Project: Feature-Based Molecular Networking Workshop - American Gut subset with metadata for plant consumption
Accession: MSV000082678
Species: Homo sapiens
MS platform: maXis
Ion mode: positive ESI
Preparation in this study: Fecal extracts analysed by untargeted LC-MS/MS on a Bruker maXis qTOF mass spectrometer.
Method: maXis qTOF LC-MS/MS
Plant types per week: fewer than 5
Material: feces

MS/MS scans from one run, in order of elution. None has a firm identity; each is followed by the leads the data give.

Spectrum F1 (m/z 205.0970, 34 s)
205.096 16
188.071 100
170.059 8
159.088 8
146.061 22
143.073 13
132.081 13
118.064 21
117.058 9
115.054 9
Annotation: [M+H]+ of C11H12N2O2, probably Tryptophan, NC(Cc1c[nH]c2ccccc12)C(=O)O. Confidence 0.79.
Ranked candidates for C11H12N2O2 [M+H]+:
Tryptophan, NC(Cc1c[nH]c2ccccc12)C(=O)O: 0.79
not listed: 0.21
Peak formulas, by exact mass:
m/z 205.096 C11H13N2O2+ precursor
m/z 188.071 C11H10NO2+ (NH3 lost)
m/z 170.059 C11H8NO+ (H2O + NH3 lost)
m/z 143.073 C10H9N+•
m/z 132.081 C9H10N+ from *Cc1c[nH]c2ccccc12
m/z 118.064 C8H8N+ from *c1c[nH]c2ccccc12
m/z 115.054 C9H7+ (C2H6N2O2 lost)

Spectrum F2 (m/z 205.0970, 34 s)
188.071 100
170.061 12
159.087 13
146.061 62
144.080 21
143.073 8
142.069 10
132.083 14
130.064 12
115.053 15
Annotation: [M+H]+ of C11H12N2O2, probably Tryptophan, NC(Cc1c[nH]c2ccccc12)C(=O)O. A better scan would help confirm this. Confidence 0.79.
Ranked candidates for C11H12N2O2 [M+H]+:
Tryptophan, NC(Cc1c[nH]c2ccccc12)C(=O)O: 0.79
not listed: 0.21
Peak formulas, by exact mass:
m/z 188.071 C11H10NO2+ (NH3 lost)
m/z 170.061 C11H8NO+ (H2O + NH3 lost)
m/z 146.061 C9H8NO+ (C2H5NO lost)
m/z 115.053 C9H7+ (C2H6N2O2 lost)

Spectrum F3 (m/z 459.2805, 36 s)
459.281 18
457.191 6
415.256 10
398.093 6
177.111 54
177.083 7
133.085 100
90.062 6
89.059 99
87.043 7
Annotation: [M+H]+ of C20H42O11; best candidate, uncertain: decaethylene glycol, OCCOCCOCCOCCOCCOCCOCCOCCOCCOCCO. Likely class: Organooxygen compounds. A better scan would help confirm this. Confidence 0.57.
Ranked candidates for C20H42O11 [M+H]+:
decaethylene glycol, OCCOCCOCCOCCOCCOCCOCCOCCOCCOCCO: 0.57
not listed: 0.43
Peak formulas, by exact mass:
m/z 459.281 C20H43O11+ precursor
m/z 177.111 C8H17O4+
m/z 133.085 C6H13O3+
m/z 89.059 C4H9O2+

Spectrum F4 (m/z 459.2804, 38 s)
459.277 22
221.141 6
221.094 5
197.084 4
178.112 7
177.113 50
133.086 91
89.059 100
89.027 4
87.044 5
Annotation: [M+H]+ of C20H42O11, probably decaethylene glycol, OCCOCCOCCOCCOCCOCCOCCOCCOCCOCCO. Confidence 0.82.
Ranked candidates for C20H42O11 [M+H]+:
decaethylene glycol, OCCOCCOCCOCCOCCOCCOCCOCCOCCOCCO: 0.82
not listed: 0.18
Peak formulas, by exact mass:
m/z 459.277 C20H43O11+ precursor
m/z 177.113 C8H17O4+ from *CCOCCOCCOCCO
m/z 133.086 C6H13O3+ from *CCOCCOCCO
m/z 89.059 C4H9O2+ from *CCOCCO
m/z 87.044 C4H7O2+

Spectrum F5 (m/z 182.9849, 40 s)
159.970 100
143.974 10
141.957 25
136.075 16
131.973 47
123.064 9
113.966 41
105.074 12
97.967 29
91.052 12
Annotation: Reads as inorganic or metal-containing ion. Confidence 0.80.

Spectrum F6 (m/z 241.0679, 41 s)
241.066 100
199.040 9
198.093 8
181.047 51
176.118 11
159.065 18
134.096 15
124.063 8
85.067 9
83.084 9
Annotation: Mass differences fit C2H4O2 to 181.047. Formula: undetermined. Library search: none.

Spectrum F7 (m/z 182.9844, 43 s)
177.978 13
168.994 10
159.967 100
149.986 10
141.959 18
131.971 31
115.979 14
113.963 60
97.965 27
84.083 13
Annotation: Reads as inorganic or metal-containing ion. Confidence 0.80.

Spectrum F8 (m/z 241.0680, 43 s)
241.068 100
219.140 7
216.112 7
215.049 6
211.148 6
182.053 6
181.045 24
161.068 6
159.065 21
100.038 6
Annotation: Tentative composition C9H14NaO6+.

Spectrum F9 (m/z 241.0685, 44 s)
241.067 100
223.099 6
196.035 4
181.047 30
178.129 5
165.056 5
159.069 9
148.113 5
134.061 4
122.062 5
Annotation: [M+Na]+ of C9H14O6; a weak lead is triacetin, CC(=O)OCC(COC(C)=O)OC(C)=O or something close to it.

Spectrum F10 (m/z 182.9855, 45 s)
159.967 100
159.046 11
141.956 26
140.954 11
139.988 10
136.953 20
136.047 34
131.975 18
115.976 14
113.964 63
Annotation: Reads as inorganic or metal-containing ion. A better scan would help confirm this. Confidence 0.77.

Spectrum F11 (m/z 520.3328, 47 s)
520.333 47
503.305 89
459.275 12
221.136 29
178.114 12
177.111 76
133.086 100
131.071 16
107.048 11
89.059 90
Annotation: [M+NH4]+ of C22H46O12; best candidate, uncertain: undecaethylene glycol, OCCOCCOCCOCCOCCOCCOCCOCCOCCOCCOCCO. This ion alone may not settle the call. Confidence 0.55.
Peak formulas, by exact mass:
m/z 520.333 C22H50NO12+ precursor
m/z 503.305 C22H47O12+ (NH3 lost)
m/z 177.111 C8H17O4+
m/z 133.086 C6H13O3+
m/z 89.059 C4H9O2+

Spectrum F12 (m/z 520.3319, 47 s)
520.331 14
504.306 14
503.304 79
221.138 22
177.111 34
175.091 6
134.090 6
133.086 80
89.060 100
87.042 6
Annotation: Likely undecaethylene glycol, OCCOCCOCCOCCOCCOCCOCCOCCOCCOCCOCCO or a close isomer (C22H46O12, [M+NH4]+). Likely class: Organooxygen compounds. Confidence 0.87.
Ranked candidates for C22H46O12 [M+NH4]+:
undecaethylene glycol, OCCOCCOCCOCCOCCOCCOCCOCCOCCOCCOCCO: 0.42
not listed: 0.58
Peak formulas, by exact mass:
m/z 520.331 C22H50NO12+ precursor
m/z 221.138 C10H21O5+
m/z 133.086 C6H13O3+
m/z 89.060 C4H9O2+

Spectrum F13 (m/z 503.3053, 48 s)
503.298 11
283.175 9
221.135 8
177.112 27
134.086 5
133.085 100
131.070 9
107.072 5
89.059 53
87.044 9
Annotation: [M+H]+ of C22H46O12; best candidate, uncertain: undecaethylene glycol, OCCOCCOCCOCCOCCOCCOCCOCCOCCOCCOCCO. Confidence 0.54.
Ranked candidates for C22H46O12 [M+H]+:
undecaethylene glycol, OCCOCCOCCOCCOCCOCCOCCOCCOCCOCCOCCO: 0.54
not listed: 0.46
Peak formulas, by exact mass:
m/z 283.175 C12H27O7+
m/z 177.112 C8H17O4+
m/z 133.085 C6H13O3+
m/z 131.070 C6H11O3+
m/z 89.059 C4H9O2+
m/z 87.044 C4H7O2+

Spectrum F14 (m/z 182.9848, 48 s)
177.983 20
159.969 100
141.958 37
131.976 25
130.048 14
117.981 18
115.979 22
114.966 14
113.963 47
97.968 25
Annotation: Reads as inorganic or metal-containing ion. Confidence 0.80.

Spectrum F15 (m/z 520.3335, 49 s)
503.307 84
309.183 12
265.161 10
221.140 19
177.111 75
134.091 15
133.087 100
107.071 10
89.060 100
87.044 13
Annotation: Tentative composition C22H50NO12+. This ion alone may not settle the call. Confidence 0.61.
Peak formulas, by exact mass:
m/z 503.307 C22H47O12+ (NH3 lost)
m/z 221.140 C13H19NO2+•
m/z 133.087 C6H13O3+
m/z 107.071 C4H11O3+
m/z 89.060 C4H9O2+
m/z 87.044 C4H7O2+

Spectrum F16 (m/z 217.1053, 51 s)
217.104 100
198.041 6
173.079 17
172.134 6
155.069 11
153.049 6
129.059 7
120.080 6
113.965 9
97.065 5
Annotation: Tentative composition C9H14N4NaO+. This spectrum alone may not be enough to confirm it.

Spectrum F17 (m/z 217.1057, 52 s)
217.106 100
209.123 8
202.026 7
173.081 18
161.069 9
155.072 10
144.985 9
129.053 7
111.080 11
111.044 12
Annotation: Tentative composition C9H14N4NaO+. This spectrum alone may not be enough to confirm it.

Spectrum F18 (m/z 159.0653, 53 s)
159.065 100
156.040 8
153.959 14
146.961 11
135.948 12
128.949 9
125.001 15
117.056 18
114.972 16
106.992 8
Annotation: Tentative composition C7H11O4+. This spectrum alone may not be enough to confirm it.

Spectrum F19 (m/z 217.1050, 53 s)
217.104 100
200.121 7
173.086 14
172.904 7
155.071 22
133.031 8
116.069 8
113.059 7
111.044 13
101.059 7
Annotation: Formula: undetermined. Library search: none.

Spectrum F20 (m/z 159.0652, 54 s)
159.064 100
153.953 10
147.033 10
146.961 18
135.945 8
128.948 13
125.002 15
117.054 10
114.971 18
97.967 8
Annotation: Tentative composition C7H11O4+. This spectrum alone may not be enough to confirm it.

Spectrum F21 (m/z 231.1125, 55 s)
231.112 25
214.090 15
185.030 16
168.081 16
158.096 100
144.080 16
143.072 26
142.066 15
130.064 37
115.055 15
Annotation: Likely formula C13H14N2O2 ([M+H]+, ion C13H15N2O2+). A better scan would help confirm this. Confidence 0.72.
Peak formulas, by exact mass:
m/z 231.112 C13H15N2O2+ precursor
m/z 168.081 C12H10N+ (CH5NO2 lost)
m/z 158.096 C11H12N+ (C2H3NO2 lost)
m/z 144.080 C10H10N+ (C3H5NO2 lost)
m/z 143.072 C10H9N+•
m/z 142.066 C10H8N+ (C3H7NO2 lost)
m/z 115.055 C9H7+ (C4H8N2O2 lost)

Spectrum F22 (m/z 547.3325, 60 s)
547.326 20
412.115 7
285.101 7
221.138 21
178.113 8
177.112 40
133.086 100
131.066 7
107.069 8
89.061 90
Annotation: [M+H]+ of C24H50O13, probably dodecaethylene glycol, OCCOCCOCCOCCOCCOCCOCCOCCOCCOCCOCCOCCO. Confidence 0.82.
Ranked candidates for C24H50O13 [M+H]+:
dodecaethylene glycol, OCCOCCOCCOCCOCCOCCOCCOCCOCCOCCOCCOCCO: 0.82
OCCOCCOCCOCCOCCOCCCCOCCOCCOCCOCCOCCOO: 0.06
not listed: 0.12
Peak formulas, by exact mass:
m/z 221.138 C10H21O5+ from *CCOCCOCCOCCOCCO
m/z 177.112 C8H17O4+ from *CCOCCOCCOCCO
m/z 133.086 C6H13O3+ from *CCOCCOCCO
m/z 89.061 C4H9O2+ from *CCOCCO

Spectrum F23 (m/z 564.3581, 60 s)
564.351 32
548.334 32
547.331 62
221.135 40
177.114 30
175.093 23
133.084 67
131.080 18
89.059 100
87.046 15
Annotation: Ion formula C24H54NO13+; adduct and structure open.

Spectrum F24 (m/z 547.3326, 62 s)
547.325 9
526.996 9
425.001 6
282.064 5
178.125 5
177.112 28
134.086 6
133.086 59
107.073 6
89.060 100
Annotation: [M+H]+ of C24H50O13, probably dodecaethylene glycol, OCCOCCOCCOCCOCCOCCOCCOCCOCCOCCOCCOCCO. Confidence 0.82.
Ranked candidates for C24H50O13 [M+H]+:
dodecaethylene glycol, OCCOCCOCCOCCOCCOCCOCCOCCOCCOCCOCCOCCO: 0.82
not listed: 0.18
Peak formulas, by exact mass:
m/z 177.112 C8H17O4+ from *CCOCCOCCOCCO
m/z 133.086 C6H13O3+ from *CCOCCOCCO
m/z 89.060 C4H9O2+ from *CCOCCO

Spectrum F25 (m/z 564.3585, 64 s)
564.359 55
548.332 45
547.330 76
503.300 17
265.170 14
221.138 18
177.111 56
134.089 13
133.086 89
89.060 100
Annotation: Ion formula C24H54NO13+; adduct and structure open. This ion alone may not settle the call.

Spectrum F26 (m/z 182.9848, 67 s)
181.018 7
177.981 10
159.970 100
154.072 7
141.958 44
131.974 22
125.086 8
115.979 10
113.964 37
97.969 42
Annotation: Reads as inorganic or metal-containing ion. Confidence 0.80.

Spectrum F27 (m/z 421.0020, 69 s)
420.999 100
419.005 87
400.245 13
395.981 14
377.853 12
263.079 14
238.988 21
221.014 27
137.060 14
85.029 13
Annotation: Fragments with one fitting formula: 137.060 C8H9O2+. Formula: undetermined. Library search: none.

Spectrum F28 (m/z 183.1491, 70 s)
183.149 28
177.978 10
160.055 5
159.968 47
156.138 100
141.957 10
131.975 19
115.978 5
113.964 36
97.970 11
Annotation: Likely formula C10H18N2O ([M+H]+, ion C10H19N2O+).

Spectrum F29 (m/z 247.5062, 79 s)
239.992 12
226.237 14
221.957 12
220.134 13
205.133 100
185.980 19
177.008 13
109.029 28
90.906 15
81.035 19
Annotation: Formula: undetermined. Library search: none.

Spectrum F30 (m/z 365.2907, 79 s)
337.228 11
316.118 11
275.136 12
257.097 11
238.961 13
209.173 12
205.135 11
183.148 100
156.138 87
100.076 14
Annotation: Tentative composition C20H37N4O2+. This ion alone may not settle the call. Confidence 0.86.
Peak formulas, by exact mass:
m/z 183.148 C10H19N2O+ (C10H18N2O lost)
m/z 156.138 C9H18NO+
m/z 100.076 C5H10NO+

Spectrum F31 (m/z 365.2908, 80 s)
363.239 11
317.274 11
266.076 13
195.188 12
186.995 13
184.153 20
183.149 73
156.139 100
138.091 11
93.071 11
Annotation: Tentative composition C20H37N4O2+. This ion alone may not settle the call. Confidence 0.85.
Peak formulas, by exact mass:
m/z 183.149 C10H19N2O+ (C10H18N2O lost)
m/z 156.139 C9H18NO+
m/z 138.091 C8H12NO+

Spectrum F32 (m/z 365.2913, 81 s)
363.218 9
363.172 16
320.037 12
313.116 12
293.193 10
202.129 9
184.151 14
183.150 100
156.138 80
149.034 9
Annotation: Tentative composition C20H37N4O2+. This ion alone may not settle the call.

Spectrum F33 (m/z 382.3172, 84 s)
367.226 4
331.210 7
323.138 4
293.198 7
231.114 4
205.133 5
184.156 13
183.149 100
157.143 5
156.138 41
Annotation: Tentative composition C20H40N5O2+. This ion alone may not settle the call. Confidence 0.51.
Peak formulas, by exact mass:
m/z 205.133 C12H17N2O+ (C8H23N3O lost)
m/z 184.156 C8H18N5+ (C12H22O2 lost)
m/z 183.149 C10H19N2O+ (C10H21N3O lost)
m/z 156.138 C9H18NO+

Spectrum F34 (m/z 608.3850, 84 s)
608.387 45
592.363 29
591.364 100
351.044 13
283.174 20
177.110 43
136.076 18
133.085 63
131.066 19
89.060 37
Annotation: Tentative composition C26H58NO14+.
